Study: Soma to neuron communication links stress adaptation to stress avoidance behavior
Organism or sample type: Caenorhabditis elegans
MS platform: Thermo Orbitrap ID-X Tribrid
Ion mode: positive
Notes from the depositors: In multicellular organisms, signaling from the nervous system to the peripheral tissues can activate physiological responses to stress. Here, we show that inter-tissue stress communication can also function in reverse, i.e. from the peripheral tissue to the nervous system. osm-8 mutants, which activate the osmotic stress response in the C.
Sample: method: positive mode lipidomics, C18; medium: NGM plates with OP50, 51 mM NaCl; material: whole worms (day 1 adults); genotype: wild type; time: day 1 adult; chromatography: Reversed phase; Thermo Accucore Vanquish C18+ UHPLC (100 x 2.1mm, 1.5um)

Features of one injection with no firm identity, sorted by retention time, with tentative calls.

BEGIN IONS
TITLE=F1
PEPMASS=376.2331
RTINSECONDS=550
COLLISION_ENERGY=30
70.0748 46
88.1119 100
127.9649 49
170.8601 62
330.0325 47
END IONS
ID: Tentative composition C18H34NO7+. This scan alone may not settle the call. Some main peaks are unassigned, so the spectrum may be mixed.

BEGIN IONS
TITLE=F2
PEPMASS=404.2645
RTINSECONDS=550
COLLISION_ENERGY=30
88.1118 100 C5H14N+
111.0237 69
111.0797 62 C7H11O+
192.0188 70
242.9624 66
END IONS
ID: Tentative composition C20H38NO7+. This scan alone may not settle the call. Confidence 0.80.

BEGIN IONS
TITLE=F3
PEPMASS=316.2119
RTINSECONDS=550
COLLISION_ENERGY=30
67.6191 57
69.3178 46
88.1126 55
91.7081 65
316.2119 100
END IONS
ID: Tentative composition C16H30NO5+. This scan alone may not settle the call. Some main peaks are unassigned, so the spectrum may be mixed. The spectrum may be mixed.

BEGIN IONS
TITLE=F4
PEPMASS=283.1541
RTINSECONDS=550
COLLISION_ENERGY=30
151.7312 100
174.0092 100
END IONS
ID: Tentative composition C15H23O5+. This ion alone may not settle the call. Some main peaks are unassigned, so the spectrum may be mixed.

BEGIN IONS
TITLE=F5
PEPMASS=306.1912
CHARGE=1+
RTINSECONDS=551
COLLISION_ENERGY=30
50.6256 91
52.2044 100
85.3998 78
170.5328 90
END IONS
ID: Tentative composition C14H28NO6+. This scan alone may not settle the call. Some main peaks are unassigned, so the spectrum may be mixed.

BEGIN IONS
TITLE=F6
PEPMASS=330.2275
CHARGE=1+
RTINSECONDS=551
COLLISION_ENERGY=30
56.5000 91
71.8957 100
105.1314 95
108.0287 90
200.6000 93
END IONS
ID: Tentative composition C17H32NO5+. This scan alone may not settle the call. Some main peaks are unassigned, so the spectrum may be mixed. The spectrum may be mixed.

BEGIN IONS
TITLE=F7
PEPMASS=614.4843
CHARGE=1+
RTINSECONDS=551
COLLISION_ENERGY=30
84.0979 33
89.0596 100 C4H9O2+
133.0862 93 C6H13O3+
391.3741 35
END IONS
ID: Tentatively CCCCCCCCCCCCCOCCOCCOCCOCCOCCOCCOCCOCCOCCO or a related isomer (C31H64O10, [M+NH4]+). This scan alone may not settle the call. Confidence 0.50.
Candidates for C31H64O10 [M+NH4]+, with the chance of each: CCCCCCCCCCCCCOCCOCCOCCOCCOCCOCCOCCOCCOCCO: 0.20; other: 0.80

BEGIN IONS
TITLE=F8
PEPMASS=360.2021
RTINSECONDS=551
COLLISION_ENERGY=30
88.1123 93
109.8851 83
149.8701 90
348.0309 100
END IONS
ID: Tentative composition C17H30NO7+. This ion alone may not settle the call. Some main peaks are unassigned, so the spectrum may be mixed. The spectrum may be mixed.

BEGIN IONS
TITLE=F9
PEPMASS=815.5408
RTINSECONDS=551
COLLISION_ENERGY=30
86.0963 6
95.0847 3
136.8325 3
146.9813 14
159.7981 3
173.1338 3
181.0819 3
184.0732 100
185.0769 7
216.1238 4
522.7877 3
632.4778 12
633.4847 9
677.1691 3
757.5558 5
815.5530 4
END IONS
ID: Tentative composition C45H78NNaO8P+. The selected precursor is its M+1 isotope peak. Confidence 0.78. The spectrum may be mixed.

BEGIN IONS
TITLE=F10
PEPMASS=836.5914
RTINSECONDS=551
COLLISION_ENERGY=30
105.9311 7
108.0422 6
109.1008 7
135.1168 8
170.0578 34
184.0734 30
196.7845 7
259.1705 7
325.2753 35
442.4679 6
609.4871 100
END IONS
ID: Tentatively the lipid PC 36:2;O3 (C44H84NO11P, [M+H]+). The selected precursor is its M+2 isotope peak. Confidence 0.63.

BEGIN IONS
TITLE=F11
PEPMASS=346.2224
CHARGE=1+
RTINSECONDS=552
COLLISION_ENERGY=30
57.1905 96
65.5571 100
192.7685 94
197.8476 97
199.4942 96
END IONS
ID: Tentative composition C17H32NO6+. This scan alone may not settle the call. Some main peaks are unassigned, so the spectrum may be mixed.

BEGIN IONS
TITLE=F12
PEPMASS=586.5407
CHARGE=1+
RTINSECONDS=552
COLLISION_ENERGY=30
83.0856 79 C6H11+
95.0856 87 C7H11+
97.1009 90 C7H13+
109.1011 88 C8H13+
111.1168 71 C8H15+
296.9730 39
403.4313 100
421.4447 65
527.5388 39 C34H71O3+
END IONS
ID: Likely formula C35H68O5 ([M+NH4]+, ion C35H72NO5+). Confidence 0.90.

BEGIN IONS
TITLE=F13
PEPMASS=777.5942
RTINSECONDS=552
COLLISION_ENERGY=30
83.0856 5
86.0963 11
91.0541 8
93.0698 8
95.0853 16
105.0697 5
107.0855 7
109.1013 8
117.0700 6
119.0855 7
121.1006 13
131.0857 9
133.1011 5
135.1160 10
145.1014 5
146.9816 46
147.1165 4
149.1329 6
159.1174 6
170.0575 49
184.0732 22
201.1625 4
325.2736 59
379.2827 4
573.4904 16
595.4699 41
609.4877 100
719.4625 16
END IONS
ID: Fragments with one fitting formula: 131.0857 C10H11+, 121.1006 C9H13+, 119.0855 C9H11+, 117.0700 C9H9+, 109.1013 C8H13+, 107.0855 C8H11+, 105.0697 C8H9+, 95.0853 C7H11+, 93.0698 C7H9+, 91.0541 C7H7+, 86.0963 C5H12N+, 83.0856 C6H11+. No confident formula. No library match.

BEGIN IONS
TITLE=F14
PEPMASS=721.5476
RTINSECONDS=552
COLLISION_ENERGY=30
86.0964 4 C5H12N+
104.1075 3
183.0475 2
184.0732 100 C5H15NO4P+
185.0766 31
186.0778 20
187.0795 2
217.9365 3
484.3281 2
492.3839 2
END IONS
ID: Tentative composition C38H78N2O8P+. This scan alone may not settle the call. Confidence 0.70.

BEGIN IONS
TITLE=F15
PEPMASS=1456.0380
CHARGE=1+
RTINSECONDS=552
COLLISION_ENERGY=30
166.9547 6
184.0733 100 C5H15NO4P+
185.0777 7
234.9184 6
399.1358 7
757.5557 8
834.4857 8
1077.3110 8
END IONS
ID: Likely the lipid PC 32:3 (C40H74NO8P, [2M+H]+). This ion alone may not settle the call. Confidence 0.71.
